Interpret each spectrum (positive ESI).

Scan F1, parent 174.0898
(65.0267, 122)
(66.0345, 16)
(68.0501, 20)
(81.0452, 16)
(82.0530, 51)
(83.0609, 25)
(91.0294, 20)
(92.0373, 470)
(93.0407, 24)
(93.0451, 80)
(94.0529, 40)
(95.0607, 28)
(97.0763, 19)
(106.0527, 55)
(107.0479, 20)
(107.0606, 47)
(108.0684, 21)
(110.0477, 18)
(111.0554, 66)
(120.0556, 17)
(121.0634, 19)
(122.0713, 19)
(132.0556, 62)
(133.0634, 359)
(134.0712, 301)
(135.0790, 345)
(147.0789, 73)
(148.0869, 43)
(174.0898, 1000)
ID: Mass differences fit HCN to 147.0789. Low-mass fragments fit 134.0712 C7H8N3+, 132.0556 C7H6N3+, 107.0606 C6H7N2+, 95.0607 C5H7N2+. Eluted at 8.0 min.

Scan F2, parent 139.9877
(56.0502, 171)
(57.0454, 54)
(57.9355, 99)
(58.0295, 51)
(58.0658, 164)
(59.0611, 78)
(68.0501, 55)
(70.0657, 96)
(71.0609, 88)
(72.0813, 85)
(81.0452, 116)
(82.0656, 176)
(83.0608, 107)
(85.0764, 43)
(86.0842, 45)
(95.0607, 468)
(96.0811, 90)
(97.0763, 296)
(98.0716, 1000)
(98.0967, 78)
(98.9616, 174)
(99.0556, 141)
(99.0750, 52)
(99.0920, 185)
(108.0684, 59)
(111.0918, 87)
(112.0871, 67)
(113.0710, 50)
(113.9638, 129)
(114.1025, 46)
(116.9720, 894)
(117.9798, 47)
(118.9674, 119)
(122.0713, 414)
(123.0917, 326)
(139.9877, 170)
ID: Likely inorganic or metal-containing ion. This scan alone may not settle the call. Estimated probability 0.78. Eluted at 8.0 min.

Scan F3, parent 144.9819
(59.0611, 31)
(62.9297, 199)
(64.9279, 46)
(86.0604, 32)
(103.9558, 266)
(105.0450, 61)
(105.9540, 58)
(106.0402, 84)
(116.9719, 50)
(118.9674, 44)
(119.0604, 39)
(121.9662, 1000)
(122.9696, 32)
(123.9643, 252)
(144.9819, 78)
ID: Likely inorganic or metal-containing ion. Estimated probability 0.80. Eluted at 8.1 min.

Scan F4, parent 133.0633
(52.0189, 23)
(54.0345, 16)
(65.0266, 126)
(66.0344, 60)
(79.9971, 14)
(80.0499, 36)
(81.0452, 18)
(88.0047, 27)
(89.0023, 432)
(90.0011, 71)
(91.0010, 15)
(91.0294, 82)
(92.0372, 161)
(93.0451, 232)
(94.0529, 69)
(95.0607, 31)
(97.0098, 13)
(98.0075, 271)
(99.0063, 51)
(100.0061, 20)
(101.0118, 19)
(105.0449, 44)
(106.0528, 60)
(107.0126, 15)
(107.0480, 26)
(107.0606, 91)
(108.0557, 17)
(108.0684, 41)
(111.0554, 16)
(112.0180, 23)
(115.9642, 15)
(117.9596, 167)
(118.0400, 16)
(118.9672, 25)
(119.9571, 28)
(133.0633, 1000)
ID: Mass differences fit HCN to 106.0528. Low-mass fragments fit 105.0449 C6H5N2+, 93.0451 C5H5N2+, 91.0294 C5H3N2+, 80.0499 C5H6N+. Eluted at 8.1 min.

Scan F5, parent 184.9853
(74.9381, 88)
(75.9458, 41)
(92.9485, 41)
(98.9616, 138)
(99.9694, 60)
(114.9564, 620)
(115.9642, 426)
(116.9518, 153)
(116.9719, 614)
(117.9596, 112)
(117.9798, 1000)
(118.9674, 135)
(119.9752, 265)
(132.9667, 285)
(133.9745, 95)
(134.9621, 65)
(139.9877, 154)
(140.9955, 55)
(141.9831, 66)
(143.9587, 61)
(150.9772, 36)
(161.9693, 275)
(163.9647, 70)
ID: Likely inorganic or metal-containing ion. Estimated probability 0.80. Eluted at 8.1 min.

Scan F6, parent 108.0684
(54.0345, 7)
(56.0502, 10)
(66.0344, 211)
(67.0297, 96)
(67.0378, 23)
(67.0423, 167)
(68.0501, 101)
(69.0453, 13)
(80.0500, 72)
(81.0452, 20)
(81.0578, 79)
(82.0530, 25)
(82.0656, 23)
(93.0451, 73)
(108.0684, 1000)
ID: Mass differences fit HCN to 81.0578. Low-mass fragments fit 93.0451 C5H5N2+, 81.0452 C4H5N2+, 80.0500 C5H6N+. Eluted at 8.2 min.

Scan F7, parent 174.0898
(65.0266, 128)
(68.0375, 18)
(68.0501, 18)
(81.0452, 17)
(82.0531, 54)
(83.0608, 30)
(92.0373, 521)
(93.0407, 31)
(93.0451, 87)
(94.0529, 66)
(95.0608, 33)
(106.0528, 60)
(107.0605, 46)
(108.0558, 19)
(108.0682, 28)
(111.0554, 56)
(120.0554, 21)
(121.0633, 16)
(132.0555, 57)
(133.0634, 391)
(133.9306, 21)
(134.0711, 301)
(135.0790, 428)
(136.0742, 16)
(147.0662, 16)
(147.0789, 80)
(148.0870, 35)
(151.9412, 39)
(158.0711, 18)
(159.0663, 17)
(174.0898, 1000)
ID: Mass differences fit HCN to 147.0789. Low-mass fragments fit 134.0711 C7H8N3+, 132.0555 C7H6N3+, 107.0605 C6H7N2+, 95.0608 C5H7N2+. Eluted at 8.2 min.

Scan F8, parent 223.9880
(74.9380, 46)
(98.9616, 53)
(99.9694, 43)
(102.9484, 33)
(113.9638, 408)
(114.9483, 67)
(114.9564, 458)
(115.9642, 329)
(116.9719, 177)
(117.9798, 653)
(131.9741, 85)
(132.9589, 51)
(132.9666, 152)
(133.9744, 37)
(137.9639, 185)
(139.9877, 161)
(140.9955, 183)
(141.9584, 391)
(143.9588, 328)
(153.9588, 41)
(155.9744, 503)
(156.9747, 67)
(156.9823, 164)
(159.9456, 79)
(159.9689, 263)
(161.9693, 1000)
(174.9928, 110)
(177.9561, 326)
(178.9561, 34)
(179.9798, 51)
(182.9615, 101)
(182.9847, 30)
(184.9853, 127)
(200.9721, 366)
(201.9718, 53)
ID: Likely inorganic or metal-containing ion. Estimated probability 0.80. Eluted at 8.2 min.

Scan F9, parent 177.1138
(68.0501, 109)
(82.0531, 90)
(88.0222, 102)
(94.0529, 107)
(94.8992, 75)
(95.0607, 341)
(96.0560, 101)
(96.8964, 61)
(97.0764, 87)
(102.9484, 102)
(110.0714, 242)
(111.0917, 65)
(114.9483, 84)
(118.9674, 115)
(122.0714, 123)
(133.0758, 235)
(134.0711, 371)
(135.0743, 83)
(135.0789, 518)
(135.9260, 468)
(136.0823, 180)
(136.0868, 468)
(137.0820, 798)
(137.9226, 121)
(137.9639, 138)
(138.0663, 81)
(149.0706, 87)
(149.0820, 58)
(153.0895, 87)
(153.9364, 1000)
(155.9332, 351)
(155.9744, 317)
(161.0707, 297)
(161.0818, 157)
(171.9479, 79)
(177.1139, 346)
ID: Ion formula probably C9H13N4+. This scan alone may not settle the call. Estimated probability 0.72. Eluted at 8.2 min.
Annotated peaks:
- m/z 68.0501 C4H6N+
- m/z 94.0529 C5H6N2+•
- m/z 95.0607 C5H7N2+ (C4H6N2 lost)
- m/z 96.0560 C4H6N3+ (C5H7N lost)
- m/z 97.0764 C5H9N2+ (C4H4N2 lost)
- m/z 110.0714 C5H8N3+ (C4H5N lost)
- m/z 111.0917 C6H11N2+ (C3H2N2 lost)
- m/z 122.0714 C6H8N3+ (C3H5N lost)
- m/z 133.0758 C8H9N2+ (CH4N2 lost)
- m/z 134.0711 C7H8N3+ (C2H5N lost)
- m/z 135.0789 C7H9N3+•
- m/z 136.0868 C7H10N3+ (C2H3N lost)
- m/z 137.0820 C6H9N4+ (C3H4 lost)
- m/z 149.0820 C7H9N4+ (C2H4 lost)
- m/z 161.0818 C8H9N4+ (CH4 lost)
- m/z 177.1139 C9H13N4+ (precursor)

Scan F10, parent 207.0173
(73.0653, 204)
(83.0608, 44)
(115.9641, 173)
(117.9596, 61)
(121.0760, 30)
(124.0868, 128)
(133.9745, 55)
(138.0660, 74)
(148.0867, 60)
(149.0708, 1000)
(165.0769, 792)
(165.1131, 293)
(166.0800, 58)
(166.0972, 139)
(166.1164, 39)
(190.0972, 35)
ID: Likely inorganic or metal-containing ion. This scan alone may not settle the call. Estimated probability 0.78. Eluted at 8.2 min.

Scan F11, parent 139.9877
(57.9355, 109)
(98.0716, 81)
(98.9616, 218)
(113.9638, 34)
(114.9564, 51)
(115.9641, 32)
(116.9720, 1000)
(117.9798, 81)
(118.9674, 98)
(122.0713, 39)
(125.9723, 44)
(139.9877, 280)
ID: Likely inorganic or metal-containing ion. Estimated probability 0.80. Eluted at 8.2 min.

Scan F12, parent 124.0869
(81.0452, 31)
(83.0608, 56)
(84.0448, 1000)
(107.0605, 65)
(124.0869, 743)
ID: C6H10N3+; most likely C6H9N3 as [M+H]+. No structure assigned. Much of the strong signal is not assigned to this ion. Eluted at 8.2 min.

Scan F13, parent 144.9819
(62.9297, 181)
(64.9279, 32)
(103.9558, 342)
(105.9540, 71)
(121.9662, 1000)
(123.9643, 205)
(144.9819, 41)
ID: Likely inorganic or metal-containing ion. Estimated probability 0.80. Eluted at 8.3 min.

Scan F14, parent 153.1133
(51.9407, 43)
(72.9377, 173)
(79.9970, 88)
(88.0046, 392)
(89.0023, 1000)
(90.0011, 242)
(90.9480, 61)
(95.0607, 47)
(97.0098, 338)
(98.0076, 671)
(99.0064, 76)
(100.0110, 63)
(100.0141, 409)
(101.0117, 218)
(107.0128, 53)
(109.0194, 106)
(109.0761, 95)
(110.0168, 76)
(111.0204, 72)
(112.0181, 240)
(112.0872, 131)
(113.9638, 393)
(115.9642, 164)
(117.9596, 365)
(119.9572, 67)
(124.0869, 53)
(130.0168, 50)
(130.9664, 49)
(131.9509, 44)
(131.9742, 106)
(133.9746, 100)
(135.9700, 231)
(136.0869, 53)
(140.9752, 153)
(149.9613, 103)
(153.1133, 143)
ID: Composition C7H13N4+; not identified further. This scan alone may not settle the call. Much of the strong signal is not assigned to this ion. Eluted at 8.3 min.

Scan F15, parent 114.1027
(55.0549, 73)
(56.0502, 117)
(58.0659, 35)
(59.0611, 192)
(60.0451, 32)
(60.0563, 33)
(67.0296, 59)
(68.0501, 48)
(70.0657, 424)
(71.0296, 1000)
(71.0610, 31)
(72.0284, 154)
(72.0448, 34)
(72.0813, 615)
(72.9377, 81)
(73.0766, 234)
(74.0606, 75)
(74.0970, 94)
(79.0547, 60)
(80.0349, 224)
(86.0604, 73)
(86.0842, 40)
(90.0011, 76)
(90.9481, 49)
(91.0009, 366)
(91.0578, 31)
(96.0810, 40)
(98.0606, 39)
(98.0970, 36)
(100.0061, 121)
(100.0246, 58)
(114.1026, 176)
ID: Composition C5H12N3+; not identified further. This scan alone may not settle the call. Eluted at 8.3 min.

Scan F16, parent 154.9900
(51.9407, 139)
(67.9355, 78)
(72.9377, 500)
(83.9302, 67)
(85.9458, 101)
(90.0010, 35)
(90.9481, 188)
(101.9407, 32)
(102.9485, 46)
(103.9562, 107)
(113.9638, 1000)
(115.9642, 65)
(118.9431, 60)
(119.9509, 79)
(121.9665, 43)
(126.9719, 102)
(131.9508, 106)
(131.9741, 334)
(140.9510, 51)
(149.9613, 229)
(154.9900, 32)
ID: Likely inorganic or metal-containing ion. Estimated probability 0.80. Eluted at 8.4 min.

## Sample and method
Organism: Homo sapiens
Acquired on: Q Exactive
Material: blood plasma
Data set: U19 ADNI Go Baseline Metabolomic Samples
